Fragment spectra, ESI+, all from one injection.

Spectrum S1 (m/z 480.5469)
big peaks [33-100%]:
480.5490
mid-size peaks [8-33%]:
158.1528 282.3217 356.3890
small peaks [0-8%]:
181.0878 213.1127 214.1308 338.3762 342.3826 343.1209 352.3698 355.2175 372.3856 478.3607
Best ion formula, uncertain: C33H70N+. This scan alone may not settle the call. Elutes at 11.0 min.

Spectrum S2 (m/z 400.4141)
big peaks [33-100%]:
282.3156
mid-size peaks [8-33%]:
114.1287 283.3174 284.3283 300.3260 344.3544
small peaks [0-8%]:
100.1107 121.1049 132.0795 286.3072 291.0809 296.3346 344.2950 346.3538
Best ion formula, uncertain: C25H54NO2+. This scan alone may not settle the call. Elutes at 10.4 min.
Peaks: 114.1287: C7H16N+; 282.3156: C19H40N+ (C6H14O2 lost); 300.3260: C19H42NO+ (C6H12O lost); 344.3544: C21H46NO2+ (C4H8 lost)

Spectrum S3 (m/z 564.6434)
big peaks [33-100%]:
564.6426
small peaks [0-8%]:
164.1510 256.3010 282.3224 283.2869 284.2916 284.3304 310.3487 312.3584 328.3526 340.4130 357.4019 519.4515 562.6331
Best ion formula, uncertain: C39H82N+. Elutes at 11.1 min.

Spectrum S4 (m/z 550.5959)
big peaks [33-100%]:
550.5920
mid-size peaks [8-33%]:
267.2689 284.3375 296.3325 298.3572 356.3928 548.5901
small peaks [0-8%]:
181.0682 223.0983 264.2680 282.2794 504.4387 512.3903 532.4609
Best ion formula, uncertain: C37H76NO+. This scan alone may not settle the call. Elutes at 10.6 min.

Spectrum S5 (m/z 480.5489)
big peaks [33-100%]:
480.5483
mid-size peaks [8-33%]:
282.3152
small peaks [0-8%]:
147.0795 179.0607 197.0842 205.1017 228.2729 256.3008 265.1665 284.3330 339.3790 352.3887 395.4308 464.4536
Best ion formula, uncertain: C33H70N+. Elutes at 10.5 min.

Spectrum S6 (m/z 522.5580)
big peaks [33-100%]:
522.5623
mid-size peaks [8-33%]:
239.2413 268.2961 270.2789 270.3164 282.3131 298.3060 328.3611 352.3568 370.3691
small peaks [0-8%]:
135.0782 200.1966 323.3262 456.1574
Best ion formula, uncertain: C35H72NO+. This scan alone may not settle the call. Elutes at 10.7 min.

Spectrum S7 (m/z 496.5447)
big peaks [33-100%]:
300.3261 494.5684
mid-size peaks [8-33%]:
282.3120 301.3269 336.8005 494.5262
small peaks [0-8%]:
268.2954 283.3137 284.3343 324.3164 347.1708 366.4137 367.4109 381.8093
Ion formula C33H70NO+; adduct and structure open. This scan alone may not settle the call. Elutes at 11.2 min.

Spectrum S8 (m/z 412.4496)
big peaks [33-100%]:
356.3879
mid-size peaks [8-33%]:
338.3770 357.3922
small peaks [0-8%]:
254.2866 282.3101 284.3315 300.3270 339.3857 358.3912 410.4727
Best ion formula, uncertain: C27H58NO+. Elutes at 10.9 min.
Peaks: 284.3315: C19H42N+ (C8H16O lost); 338.3770: C23H48N+ (C4H10O lost); 356.3879: C23H50NO+ (C4H8 lost)

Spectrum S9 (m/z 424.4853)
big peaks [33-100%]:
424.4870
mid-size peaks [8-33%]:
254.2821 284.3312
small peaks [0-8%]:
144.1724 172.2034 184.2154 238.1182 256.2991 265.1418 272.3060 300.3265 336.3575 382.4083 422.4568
Best ion formula, uncertain: C29H62N+. This scan alone may not settle the call. Elutes at 11.2 min.

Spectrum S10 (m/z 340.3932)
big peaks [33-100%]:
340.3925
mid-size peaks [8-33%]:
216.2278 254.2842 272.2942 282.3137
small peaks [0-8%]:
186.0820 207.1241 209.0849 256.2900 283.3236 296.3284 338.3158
Best ion formula, uncertain: C23H50N+. Elutes at 10.4 min.

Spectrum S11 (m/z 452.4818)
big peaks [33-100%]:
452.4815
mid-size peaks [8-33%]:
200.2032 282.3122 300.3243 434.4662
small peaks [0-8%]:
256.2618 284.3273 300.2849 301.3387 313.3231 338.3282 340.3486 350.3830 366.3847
Best ion formula, uncertain: C30H62NO+. This scan alone may not settle the call. Elutes at 10.6 min.

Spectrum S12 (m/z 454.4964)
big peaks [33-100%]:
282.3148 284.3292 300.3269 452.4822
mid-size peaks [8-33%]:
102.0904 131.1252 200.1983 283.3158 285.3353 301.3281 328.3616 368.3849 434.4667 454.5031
Best ion formula, uncertain: C30H64NO+. This scan alone may not settle the call. Elutes at 10.6 min.

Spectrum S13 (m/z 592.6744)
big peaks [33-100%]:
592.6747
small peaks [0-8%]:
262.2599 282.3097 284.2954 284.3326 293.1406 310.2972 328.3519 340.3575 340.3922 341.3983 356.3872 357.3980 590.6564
Ion formula C41H86N+; adduct and structure open. This scan alone may not settle the call. Elutes at 11.2 min.

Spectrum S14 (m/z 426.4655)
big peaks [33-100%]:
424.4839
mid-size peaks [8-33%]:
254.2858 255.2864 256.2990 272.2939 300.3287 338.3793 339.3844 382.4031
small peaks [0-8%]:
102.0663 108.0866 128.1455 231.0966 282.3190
Best ion formula, uncertain: C28H60NO+. Elutes at 10.8 min.

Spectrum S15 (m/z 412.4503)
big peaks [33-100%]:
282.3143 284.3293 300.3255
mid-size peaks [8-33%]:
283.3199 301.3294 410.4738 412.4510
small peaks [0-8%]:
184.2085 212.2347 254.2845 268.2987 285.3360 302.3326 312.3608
Ion formula C27H58NO+; adduct and structure open. This scan alone may not settle the call. Elutes at 10.4 min.

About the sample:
Sample origin: Trachymyrmex septentrionalis fungus garden
Mass spectrometer: maXis
Material: fungus garden
Extract: dichloromethane:methanol 2:1
Method: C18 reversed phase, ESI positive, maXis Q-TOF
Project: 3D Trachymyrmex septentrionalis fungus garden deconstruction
